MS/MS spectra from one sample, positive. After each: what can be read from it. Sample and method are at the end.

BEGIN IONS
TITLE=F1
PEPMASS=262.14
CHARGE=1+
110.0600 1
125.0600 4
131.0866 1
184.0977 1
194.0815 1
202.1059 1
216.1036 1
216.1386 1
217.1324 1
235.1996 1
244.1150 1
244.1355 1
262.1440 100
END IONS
Low-mass fragments fit 125.0600 C7H9O2+, 110.0600 C6H8NO+. No formula scored well. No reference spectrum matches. RT = 1.5 min

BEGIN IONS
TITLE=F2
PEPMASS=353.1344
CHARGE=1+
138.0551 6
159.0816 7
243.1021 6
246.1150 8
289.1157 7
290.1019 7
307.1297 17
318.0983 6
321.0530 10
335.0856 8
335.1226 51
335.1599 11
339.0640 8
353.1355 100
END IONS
Low-mass fragments fit 138.0551 C7H8NO2+. No formula scored well. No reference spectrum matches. RT = 1.5 min

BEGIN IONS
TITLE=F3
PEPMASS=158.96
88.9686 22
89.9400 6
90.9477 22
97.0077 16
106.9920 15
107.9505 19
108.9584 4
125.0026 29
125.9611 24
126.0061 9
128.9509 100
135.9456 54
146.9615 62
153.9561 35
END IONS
Reads as inorganic or metal-containing ion. (p = 0.80). RT = 1.6 min

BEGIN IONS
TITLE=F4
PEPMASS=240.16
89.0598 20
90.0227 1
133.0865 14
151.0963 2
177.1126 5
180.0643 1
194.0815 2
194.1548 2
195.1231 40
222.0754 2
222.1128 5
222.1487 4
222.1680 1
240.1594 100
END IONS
Low-mass fragments fit 133.0865 C6H13O3+, 89.0598 C4H9O2+. Commonly read as 133.0865 (polyethylene glycol unit), 89.0598 (polyethylene glycol unit), though other structures fit. No formula scored well. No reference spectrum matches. RT = 1.6 min

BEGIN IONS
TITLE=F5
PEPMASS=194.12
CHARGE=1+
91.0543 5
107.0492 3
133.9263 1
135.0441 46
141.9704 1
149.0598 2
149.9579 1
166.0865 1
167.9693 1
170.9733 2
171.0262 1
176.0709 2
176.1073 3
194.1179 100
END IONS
No formula scored well. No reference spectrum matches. RT = 1.6 min

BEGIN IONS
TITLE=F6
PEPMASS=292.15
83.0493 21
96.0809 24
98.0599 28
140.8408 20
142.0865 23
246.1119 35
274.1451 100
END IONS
Low-mass fragments fit 142.0865 C7H12NO2+, 98.0599 C5H8NO+, 96.0809 C6H10N+, 83.0493 C5H7O+. No formula scored well. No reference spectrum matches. RT = 1.6 min

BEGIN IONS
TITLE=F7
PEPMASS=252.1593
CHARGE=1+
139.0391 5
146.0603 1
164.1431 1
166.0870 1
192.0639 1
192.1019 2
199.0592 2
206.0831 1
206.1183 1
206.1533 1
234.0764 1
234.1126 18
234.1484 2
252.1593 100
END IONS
Low-mass fragments fit 166.0870 C9H12NO2+, 164.1431 C11H18N+, 139.0391 C7H7O3+. No formula scored well. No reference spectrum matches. RT = 1.6 min

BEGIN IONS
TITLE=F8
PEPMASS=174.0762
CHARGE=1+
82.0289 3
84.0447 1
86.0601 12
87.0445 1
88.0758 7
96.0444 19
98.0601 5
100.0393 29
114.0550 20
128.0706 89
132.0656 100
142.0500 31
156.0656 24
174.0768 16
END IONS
Low-mass fragments fit 156.0656 C7H10NO3+, 142.0500 C6H8NO3+, 132.0656 C5H10NO3+, 128.0706 C6H10NO2+, 100.0393 C4H6NO2+. No formula scored well. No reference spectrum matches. RT = 1.6 min

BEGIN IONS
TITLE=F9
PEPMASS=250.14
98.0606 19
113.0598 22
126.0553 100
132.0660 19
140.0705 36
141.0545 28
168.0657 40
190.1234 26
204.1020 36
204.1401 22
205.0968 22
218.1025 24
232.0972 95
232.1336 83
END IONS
Low-mass fragments fit 140.0705 C7H10NO2+, 132.0660 C5H10NO3+, 126.0553 C6H8NO2+, 113.0598 C6H9O2+, 98.0606 C5H8NO+. No formula scored well. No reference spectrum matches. RT = 1.6 min

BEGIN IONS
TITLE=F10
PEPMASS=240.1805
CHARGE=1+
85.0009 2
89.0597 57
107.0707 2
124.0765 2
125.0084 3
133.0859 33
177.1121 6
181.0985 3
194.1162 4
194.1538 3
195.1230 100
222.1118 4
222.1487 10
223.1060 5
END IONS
No formula scored well. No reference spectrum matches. RT = 1.6 min

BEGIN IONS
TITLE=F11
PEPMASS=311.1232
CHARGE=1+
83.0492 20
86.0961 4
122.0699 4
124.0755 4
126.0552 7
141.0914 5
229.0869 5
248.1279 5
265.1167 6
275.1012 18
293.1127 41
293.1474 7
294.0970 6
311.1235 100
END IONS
Low-mass fragments fit 141.0914 C8H13O2+, 126.0552 C6H8NO2+, 86.0961 C5H12N+, 83.0492 C5H7O+. No formula scored well. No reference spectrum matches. RT = 1.6 min

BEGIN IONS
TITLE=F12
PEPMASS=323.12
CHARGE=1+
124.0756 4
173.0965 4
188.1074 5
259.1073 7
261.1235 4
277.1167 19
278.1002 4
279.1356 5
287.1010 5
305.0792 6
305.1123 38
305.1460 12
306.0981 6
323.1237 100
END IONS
Low-mass fragments fit 124.0756 C7H10NO+. No formula scored well. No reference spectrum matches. RT = 1.6 min

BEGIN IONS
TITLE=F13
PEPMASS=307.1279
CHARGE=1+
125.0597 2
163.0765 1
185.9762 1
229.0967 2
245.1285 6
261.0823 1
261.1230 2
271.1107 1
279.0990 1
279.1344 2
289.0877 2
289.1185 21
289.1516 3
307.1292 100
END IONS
Low-mass fragments fit 125.0597 C7H9O2+. No formula scored well. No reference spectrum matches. RT = 1.6 min

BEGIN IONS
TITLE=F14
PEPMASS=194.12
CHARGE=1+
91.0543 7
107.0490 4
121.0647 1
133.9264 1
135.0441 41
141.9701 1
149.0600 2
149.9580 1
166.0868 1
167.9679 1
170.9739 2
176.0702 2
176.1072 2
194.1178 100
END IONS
No formula scored well. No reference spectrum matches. RT = 1.7 min

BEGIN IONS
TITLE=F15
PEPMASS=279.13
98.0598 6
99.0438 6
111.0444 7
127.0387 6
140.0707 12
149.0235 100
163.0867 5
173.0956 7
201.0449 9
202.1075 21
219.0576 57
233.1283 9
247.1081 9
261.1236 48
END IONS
Low-mass fragments fit 140.0707 C7H10NO2+, 111.0444 C6H7O2+. No formula scored well. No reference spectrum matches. RT = 1.7 min

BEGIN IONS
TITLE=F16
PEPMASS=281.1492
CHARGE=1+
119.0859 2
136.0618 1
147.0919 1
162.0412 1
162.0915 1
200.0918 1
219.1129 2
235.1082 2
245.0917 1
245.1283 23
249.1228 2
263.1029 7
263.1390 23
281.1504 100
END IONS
Low-mass fragments fit 147.0919 C9H11N2+, 136.0618 C5H6N5+, 119.0859 C9H11+. No formula scored well. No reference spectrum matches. RT = 1.7 min

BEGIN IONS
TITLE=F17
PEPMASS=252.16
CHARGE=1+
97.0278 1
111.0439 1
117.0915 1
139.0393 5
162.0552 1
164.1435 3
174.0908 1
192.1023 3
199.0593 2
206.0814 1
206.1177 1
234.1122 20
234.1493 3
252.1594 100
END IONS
Low-mass fragments fit 164.1435 C11H18N+, 139.0393 C7H7O3+. No formula scored well. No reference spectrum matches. RT = 1.7 min

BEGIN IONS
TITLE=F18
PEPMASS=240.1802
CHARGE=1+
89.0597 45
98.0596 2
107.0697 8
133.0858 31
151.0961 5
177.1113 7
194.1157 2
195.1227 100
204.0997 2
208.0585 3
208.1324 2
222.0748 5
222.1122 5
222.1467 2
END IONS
Low-mass fragments fit 107.0697 C4H11O3+. No formula scored well. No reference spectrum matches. RT = 1.7 min

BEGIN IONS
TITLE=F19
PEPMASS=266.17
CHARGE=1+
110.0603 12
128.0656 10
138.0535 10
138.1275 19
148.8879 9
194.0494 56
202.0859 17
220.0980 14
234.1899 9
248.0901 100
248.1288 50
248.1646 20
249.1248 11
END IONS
Low-mass fragments fit 138.1275 C9H16N+. No formula scored well. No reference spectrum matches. RT = 1.7 min

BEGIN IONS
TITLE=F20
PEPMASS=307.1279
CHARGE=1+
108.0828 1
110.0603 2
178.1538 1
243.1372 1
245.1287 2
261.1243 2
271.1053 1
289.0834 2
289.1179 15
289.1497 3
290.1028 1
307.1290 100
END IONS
Low-mass fragments fit 110.0603 C6H8NO+. No formula scored well. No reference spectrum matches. RT = 1.7 min

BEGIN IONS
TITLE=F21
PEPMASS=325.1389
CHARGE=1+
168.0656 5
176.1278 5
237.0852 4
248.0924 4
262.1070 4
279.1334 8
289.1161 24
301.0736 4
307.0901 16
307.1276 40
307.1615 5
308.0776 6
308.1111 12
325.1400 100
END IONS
Low-mass fragments fit 168.0656 C8H10NO3+. No formula scored well. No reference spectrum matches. RT = 1.7 min

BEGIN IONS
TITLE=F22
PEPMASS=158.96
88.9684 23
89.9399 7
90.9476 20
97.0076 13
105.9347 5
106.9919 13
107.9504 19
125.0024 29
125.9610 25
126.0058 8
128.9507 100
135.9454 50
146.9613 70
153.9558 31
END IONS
Reads as inorganic or metal-containing ion. (p = 0.80). RT = 1.8 min

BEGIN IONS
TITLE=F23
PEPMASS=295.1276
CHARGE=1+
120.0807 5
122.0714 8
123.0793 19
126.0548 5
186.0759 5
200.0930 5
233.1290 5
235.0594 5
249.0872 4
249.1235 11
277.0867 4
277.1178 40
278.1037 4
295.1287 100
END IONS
Low-mass fragments fit 126.0548 C6H8NO2+, 122.0714 C6H8N3+, 120.0807 C8H10N+. No formula scored well. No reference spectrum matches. RT = 1.8 min

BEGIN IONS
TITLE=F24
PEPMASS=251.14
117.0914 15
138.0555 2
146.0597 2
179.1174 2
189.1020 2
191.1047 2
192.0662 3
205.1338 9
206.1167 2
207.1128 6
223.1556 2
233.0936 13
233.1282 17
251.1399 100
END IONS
Low-mass fragments fit 138.0555 C7H8NO2+, 117.0914 C6H13O2+. No formula scored well. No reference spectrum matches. RT = 1.8 min

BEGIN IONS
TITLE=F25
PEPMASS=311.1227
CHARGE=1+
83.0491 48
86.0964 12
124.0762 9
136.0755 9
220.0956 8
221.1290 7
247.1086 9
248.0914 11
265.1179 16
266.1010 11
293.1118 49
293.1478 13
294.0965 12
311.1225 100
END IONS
Low-mass fragments fit 124.0762 C7H10NO+, 86.0964 C5H12N+, 83.0491 C5H7O+. Commonly read as 86.0964 (leucine or isoleucine immonium), though other structures fit. No formula scored well. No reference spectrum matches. RT = 1.8 min

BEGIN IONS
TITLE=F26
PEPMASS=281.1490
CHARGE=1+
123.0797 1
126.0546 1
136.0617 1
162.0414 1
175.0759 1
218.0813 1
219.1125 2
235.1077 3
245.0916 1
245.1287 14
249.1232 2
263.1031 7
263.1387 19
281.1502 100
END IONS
Low-mass fragments fit 136.0617 C5H6N5+. No formula scored well. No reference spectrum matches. RT = 1.8 min

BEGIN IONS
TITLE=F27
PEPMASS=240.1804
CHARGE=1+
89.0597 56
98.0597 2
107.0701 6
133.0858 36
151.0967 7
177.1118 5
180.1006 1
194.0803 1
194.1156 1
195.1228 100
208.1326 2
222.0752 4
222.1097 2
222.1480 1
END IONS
Low-mass fragments fit 151.0967 C6H15O4+, 107.0701 C4H11O3+. No formula scored well. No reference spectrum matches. RT = 1.8 min

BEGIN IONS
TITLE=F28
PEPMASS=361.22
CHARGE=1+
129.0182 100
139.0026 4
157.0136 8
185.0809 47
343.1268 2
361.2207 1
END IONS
Low-mass fragments fit 157.0136 C6H5O5+. No formula scored well. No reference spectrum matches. RT = 1.8 min

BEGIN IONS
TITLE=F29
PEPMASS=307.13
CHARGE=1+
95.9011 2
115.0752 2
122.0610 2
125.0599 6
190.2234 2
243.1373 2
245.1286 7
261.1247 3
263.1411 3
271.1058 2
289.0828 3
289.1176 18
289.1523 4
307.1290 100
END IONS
Low-mass fragments fit 125.0599 C7H9O2+, 115.0752 C6H11O2+. No formula scored well. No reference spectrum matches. RT = 1.8 min

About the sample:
Source given for the study: environmental samples
Mass spectrometer: Q Exactive
Preparation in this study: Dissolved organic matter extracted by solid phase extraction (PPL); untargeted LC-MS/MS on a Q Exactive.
Extract: solid phase extraction PPL
Setting: coral reef incubation experiment
Material: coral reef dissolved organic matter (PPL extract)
Project: Coral reef DOM - REACTOME Hawaii 2017
Tags: Coral, Incubation, Marine DOM
